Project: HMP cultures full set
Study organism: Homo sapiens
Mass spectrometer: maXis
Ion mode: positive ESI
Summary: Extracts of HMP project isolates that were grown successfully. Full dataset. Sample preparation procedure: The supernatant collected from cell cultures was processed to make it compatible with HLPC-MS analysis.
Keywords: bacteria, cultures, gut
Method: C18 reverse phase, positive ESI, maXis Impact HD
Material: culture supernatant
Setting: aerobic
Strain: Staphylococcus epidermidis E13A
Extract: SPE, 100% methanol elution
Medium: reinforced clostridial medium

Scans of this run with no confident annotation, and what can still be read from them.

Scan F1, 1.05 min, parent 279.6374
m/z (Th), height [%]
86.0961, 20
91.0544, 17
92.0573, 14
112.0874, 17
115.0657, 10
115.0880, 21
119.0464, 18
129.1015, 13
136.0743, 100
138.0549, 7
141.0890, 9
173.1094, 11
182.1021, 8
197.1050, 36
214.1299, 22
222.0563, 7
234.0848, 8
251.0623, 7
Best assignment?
No formula scored well. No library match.

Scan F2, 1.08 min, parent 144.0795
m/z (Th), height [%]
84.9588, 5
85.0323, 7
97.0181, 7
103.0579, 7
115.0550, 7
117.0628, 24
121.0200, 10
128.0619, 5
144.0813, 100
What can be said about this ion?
Composition C10H10N+; not identified further. This scan alone may not settle the call.

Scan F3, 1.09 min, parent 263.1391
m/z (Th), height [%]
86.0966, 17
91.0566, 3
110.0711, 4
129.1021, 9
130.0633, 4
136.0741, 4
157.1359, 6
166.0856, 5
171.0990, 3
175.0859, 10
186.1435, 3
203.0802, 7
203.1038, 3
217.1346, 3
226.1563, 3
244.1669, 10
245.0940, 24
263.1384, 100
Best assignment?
Best ion formula, uncertain: C14H19N2O3+. This scan alone may not settle the call.

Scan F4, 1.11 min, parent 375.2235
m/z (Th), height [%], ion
86.0966, 89, C5H12N+
116.0702, 25, C5H10NO2+
117.0662, 20, C4H9N2O2+
136.0824, 27, 
143.1173, 32, C7H15N2O+
157.0960, 42, C7H13N2O2+
171.1119, 76, C8H15N2O2+
186.1254, 21, 
199.1842, 24, 
203.1001, 21, 
205.1080, 33, 
227.1791, 22, 
233.1314, 64, 
261.1245, 100, C14H17N2O3+ (loss of C2H14N2O3)
262.1438, 33, C15H20NO3+ (loss of CH11N3O3)
270.1802, 49, C13H24N3O3+ (loss of C3H7NO3)
355.1270, 22, 
357.2125, 25, C16H29N4O5+ (loss of H2O)
Best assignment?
Best ion formula, uncertain: C16H31N4O6+. Confidence 0.57.

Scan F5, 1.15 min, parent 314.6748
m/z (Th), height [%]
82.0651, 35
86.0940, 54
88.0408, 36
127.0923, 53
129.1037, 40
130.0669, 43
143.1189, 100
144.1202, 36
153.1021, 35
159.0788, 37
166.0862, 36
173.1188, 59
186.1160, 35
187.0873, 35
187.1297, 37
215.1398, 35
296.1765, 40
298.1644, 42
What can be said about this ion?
Low-mass fragments fit 82.0651 C5H8N+. No formula scored well. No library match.

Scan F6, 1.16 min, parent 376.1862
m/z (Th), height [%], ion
84.0812, 4, C5H10N+
86.0965, 4, C5H12N+
116.0697, 17, C5H10NO2+
118.0648, 3, 
129.1034, 3, 
136.0735, 15, 
143.0838, 3, 
157.0950, 3, 
205.1148, 4, 
233.1281, 100, C13H17N2O2+ (loss of C6H9NO3)
234.1338, 11, 
261.1226, 42, C14H17N2O3+ (loss of C5H9NO2)
262.1281, 9, 
270.1743, 4, 
279.1341, 23, C14H19N2O4+ (loss of C5H7NO)
334.1520, 3, 
376.1868, 8, C19H26N3O5+ (precursor)
Annotation?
Likely Pro-Tyr-Pro, O=C(NC(Cc1ccc(O)cc1)C(=O)N1CCCC1C(=O)O)C1CCCN1 or a close isomer (C19H25N3O5, [M+H]+). Confidence 0.72.
Candidates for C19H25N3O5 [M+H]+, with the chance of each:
Pro-Tyr-Pro, O=C(NC(Cc1ccc(O)cc1)C(=O)N1CCCC1C(=O)O)C1CCCN1, p=72%
something else, p=28%

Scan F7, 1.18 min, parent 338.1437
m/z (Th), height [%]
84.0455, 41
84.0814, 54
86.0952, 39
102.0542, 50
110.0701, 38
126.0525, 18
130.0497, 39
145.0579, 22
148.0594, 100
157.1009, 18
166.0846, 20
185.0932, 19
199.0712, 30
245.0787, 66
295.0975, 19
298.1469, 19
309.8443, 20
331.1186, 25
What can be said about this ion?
Low-mass fragments fit 157.1009 C12H13+, 130.0497 C5H8NO3+, 102.0542 C4H8NO2+, 86.0952 C5H12N+, 84.0814 C5H10N+. Possible markers: 86.0952 (leucine or isoleucine immonium), 84.0814 (lysine or pipecolate immonium). No formula scored well. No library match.

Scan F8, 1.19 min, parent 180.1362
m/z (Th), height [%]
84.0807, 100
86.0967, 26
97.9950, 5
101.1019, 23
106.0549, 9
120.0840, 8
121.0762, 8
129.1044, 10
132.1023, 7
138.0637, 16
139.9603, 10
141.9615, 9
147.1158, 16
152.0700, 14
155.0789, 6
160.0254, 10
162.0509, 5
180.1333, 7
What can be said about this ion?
Low-mass fragments fit 132.1023 C6H14NO2+, 86.0967 C5H12N+, 84.0807 C5H10N+. Possible markers: 86.0967 (leucine or isoleucine immonium), 84.0807 (lysine or pipecolate immonium). No formula scored well. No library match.

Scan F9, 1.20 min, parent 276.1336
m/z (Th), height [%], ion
86.0579, 7, 
86.0945, 18, 
119.0492, 6, C8H7O+ (loss of C6H11N3O2)
120.0804, 100, C8H10N+ (loss of C6H8N2O3)
121.0817, 15, 
129.1003, 10, 
130.0491, 6, C5H8NO3+ (loss of C9H10N2)
132.1044, 8, 
171.0265, 7, 
176.0809, 7, C9H10N3O+ (loss of C5H8O2)
186.0967, 10, 
210.1100, 7, 
225.1257, 11, 
228.1645, 7, 
231.1108, 32, C13H15N2O2+ (loss of CH3NO)
259.1057, 39, C14H15N2O3+ (loss of NH3)
260.1089, 14, 
261.1027, 9, 
What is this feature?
C14H18N3O3+; most likely C14H17N3O3 as [M+H]+. No structure assigned. Class: Carboxylic acids and derivatives. Confidence 0.80.

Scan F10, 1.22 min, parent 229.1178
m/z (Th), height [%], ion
86.0634, 9, 
86.0954, 24, C5H12N+ (loss of C5H5NO4)
110.0725, 16, 
113.1052, 14, 
116.0671, 16, 
118.9422, 8, 
125.0713, 8, C6H9N2O+ (loss of C4H8O3)
129.1016, 8, C6H13N2O+ (loss of C4H4O3)
144.0470, 8, 
156.0826, 11, 
169.0974, 24, C8H13N2O2+ (loss of C2H4O2)
171.0925, 7, 
181.0988, 30, 
186.9331, 8, 
200.1273, 9, 
201.1233, 10, C9H17N2O3+ (loss of CO)
206.1135, 7, 
211.1058, 100, C10H15N2O3+ (loss of H2O)
Annotation?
C10H17N2O4+; most likely C10H16N2O4 as [M+H]+. No structure assigned. Confidence 0.77.
Candidates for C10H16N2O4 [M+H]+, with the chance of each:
4-(4-acetylpiperazin-1-yl)-4-oxobutanoic acid, CC(=O)N1CCN(C(=O)CCC(=O)O)CC1, p=11%
CCN1C(=O)N(CCC(=O)O)C(=O)C1(C)C (in silico), p=3%
something else, p=86%

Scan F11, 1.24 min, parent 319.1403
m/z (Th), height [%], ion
86.0963, 15, C5H12N+
110.0704, 39, C5H8N3+
120.0805, 11, C8H10N+ (loss of C7H9N3O4)
122.0598, 89, C7H8NO+ (loss of C8H11N3O3)
149.0552, 10, C4H9N2O4+ (loss of C11H10N2)
156.0805, 26, C11H10N+ (loss of C4H9N3O4)
159.0903, 17, C10H11N2+ (loss of C5H8N2O4)
164.0755, 20, 
187.0819, 15, C6H11N4O3+ (loss of C9H8O)
214.1041, 22, C8H14N4O3+•
231.1232, 61, C12H15N4O+ (loss of C3H4O3)
234.1432, 11, 
253.0730, 11, 
258.0387, 12, 
273.1354, 14, C14H17N4O2+ (loss of CH2O2)
277.1285, 64, C13H17N4O3+ (loss of C2H2O)
306.2159, 11, 
319.1381, 100, C15H19N4O4+ (precursor)
Identity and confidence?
C15H19N4O4+; most likely C15H18N4O4 as [M+H]+. No structure assigned. This scan alone may not settle the call. Confidence 0.74.

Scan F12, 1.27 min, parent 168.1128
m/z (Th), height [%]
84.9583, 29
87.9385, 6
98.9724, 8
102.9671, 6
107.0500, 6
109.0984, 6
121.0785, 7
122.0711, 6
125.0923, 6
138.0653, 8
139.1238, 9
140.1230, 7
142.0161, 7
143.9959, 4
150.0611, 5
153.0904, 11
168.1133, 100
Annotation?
Composition C8H14N3O+; not identified further. This scan alone may not settle the call.

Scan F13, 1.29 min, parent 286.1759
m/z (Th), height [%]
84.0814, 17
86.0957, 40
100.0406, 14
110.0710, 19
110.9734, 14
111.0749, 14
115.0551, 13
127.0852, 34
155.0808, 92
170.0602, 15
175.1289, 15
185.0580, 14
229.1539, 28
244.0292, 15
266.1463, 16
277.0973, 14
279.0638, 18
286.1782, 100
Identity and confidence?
Low-mass fragments fit 86.0957 C5H12N+, 84.0814 C5H10N+. Possible markers: 86.0957 (leucine or isoleucine immonium), 84.0814 (lysine or pipecolate immonium). Formula candidates: C13H24N3O4+ (48% of fragment height). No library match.

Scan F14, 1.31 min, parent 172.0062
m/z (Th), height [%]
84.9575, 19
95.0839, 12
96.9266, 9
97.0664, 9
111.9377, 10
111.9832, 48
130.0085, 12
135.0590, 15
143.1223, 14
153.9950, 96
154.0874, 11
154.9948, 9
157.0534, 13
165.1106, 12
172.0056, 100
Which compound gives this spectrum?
Composition C6H6NO3S+; not identified further. This scan alone may not settle the call.

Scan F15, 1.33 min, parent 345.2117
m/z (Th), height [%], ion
84.0813, 20, C5H10N+
85.0812, 26, 
86.0963, 89, C5H12N+
120.0778, 16, 
129.0977, 21, 
143.1196, 22, 
157.0954, 17, 
171.1120, 40, C8H15N2O2+ (loss of C7H14N2O3)
175.1073, 100, C7H15N2O3+ (loss of C8H14N2O2)
183.1157, 20, 
189.1234, 44, C8H17N2O3+ (loss of C7H12N2O2)
199.1822, 21, 
205.0829, 16, 
212.1045, 22, 
242.1865, 21, C12H24N3O2+ (loss of C3H5NO3)
270.1730, 32, 
277.0219, 20, 
299.1575, 18, C14H23N2O5+ (loss of CH6N2)
Identity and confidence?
Best ion formula, uncertain: C15H29N4O5+. This scan alone may not settle the call. Confidence 0.81.
